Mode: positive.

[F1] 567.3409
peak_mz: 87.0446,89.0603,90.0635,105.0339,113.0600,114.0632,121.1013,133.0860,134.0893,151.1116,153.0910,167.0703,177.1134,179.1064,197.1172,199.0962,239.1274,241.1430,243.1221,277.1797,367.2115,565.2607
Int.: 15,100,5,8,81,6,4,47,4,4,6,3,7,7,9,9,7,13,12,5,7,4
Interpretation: By mass alone: 113.0600 C6H9O2+, 89.0603 C4H9O2+, 87.0446 C4H7O2+. tR 10.9 min.

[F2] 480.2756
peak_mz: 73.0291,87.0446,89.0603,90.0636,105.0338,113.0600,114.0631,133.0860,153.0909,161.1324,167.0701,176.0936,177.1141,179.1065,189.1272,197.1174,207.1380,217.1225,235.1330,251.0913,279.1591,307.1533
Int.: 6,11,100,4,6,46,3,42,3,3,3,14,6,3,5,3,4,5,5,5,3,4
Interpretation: By mass alone: 113.0600 C6H9O2+, 89.0603 C4H9O2+, 87.0446 C4H7O2+, 73.0291 C3H5O2+. tR 10.9 min.

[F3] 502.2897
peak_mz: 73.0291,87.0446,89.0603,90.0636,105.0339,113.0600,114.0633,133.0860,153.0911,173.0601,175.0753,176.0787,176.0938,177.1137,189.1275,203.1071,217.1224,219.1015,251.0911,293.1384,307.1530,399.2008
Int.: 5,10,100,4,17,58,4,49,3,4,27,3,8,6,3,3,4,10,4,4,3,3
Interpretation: By mass alone: 113.0600 C6H9O2+, 89.0603 C4H9O2+, 87.0446 C4H7O2+, 73.0291 C3H5O2+. tR 11.0 min.

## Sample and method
Species: Theonella swinhoei
MS platform: Q Exactive
Preparation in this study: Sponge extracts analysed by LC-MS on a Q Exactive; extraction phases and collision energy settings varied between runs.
Study: Theonella swinhoei (white chemotype)
